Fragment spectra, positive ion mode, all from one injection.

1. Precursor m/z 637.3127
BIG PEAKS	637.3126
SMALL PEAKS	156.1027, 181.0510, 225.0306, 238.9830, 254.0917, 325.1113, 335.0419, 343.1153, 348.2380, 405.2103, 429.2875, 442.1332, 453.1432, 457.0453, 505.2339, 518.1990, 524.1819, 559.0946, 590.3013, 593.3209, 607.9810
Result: Precursor loses CO2 to 593.3209. Low-mass fragments fit 156.1027 C8H14NO2+. Formula: undetermined. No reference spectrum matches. tR 1.4 min.

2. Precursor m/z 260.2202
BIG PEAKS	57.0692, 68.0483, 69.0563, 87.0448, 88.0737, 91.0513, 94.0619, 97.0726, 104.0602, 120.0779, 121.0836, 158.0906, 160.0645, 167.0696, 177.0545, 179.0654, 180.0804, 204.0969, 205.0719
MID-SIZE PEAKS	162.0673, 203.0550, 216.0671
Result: Ion formula C14H30NO3+; adduct and structure open. This scan alone may not settle the call. Much of the strong signal is not assigned to this ion. tR 1.5 min.

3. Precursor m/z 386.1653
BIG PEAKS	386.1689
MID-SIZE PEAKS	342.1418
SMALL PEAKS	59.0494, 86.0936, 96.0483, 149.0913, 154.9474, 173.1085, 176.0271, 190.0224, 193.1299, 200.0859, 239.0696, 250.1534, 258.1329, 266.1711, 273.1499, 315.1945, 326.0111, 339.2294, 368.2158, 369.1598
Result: Low-mass fragments fit 59.0494 C3H7O+. Formula: undetermined. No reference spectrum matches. tR 1.5 min.

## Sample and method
Sample origin: Antarctic bacteria
MS platform: Agilent QTOF
Sample metadata: medium: M1; treatment: untreated control
Title: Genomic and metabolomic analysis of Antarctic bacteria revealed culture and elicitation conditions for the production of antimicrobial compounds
